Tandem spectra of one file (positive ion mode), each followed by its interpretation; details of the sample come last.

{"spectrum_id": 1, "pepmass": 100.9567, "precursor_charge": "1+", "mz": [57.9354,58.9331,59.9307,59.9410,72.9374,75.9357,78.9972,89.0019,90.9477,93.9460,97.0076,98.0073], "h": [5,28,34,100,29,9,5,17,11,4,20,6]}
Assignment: Reads as inorganic or metal-containing ion. Confidence 0.80. tR 14 s.

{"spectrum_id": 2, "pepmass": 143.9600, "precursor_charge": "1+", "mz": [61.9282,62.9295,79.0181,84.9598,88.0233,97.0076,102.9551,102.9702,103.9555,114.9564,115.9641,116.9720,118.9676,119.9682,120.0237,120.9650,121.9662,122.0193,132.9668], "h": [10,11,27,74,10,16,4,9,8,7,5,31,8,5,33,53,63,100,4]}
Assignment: Reads as inorganic or metal-containing ion. Confidence 0.80. tR 269 s.

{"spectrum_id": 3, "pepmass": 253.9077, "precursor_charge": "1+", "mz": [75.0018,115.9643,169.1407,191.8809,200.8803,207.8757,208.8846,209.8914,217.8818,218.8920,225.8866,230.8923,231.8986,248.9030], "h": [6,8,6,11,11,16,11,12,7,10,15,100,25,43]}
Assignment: Reads as inorganic or metal-containing ion. Confidence 0.80. tR 294 s.

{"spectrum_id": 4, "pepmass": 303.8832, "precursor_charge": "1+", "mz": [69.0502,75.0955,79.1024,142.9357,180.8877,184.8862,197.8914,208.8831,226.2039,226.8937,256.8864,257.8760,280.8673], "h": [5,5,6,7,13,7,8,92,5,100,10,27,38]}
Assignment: Reads as inorganic or metal-containing ion. Confidence 0.80. tR 313 s.

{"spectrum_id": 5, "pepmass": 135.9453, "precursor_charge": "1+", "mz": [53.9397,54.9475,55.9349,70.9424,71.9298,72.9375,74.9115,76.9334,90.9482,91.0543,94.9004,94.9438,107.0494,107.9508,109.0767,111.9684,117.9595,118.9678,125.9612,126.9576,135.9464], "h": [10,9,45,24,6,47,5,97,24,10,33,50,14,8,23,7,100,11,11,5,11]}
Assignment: Reads as inorganic or metal-containing ion. Confidence 0.80. tR 337 s.

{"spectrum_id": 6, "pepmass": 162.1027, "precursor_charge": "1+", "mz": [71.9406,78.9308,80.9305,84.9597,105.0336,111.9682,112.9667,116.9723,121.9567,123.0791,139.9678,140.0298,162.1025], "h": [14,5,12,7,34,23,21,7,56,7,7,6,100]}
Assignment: Reads as inorganic or metal-containing ion. Confidence 0.80. tR 403 s.

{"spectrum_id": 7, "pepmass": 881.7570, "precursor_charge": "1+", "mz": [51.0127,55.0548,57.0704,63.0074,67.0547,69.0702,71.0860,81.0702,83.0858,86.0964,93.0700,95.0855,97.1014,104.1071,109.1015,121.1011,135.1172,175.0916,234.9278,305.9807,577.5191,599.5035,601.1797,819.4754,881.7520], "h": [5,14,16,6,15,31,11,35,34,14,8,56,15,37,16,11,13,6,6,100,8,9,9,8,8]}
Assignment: Formula: undetermined. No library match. tR 531 s.

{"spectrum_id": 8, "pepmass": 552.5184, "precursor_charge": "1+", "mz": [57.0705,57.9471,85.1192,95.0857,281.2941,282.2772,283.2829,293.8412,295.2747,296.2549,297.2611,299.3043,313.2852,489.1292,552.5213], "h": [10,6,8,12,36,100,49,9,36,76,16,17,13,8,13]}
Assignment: Ion formula probably C34H67N2O3+. The selected precursor is its M+1 isotope peak. tR 557 s.

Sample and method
Species: Mus musculus
Acquired on: Q Exactive
Preparation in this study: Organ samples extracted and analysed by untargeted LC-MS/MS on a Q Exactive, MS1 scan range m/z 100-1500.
Sample: sex: female
Title: ABX 3D Mouse Plates 22-28
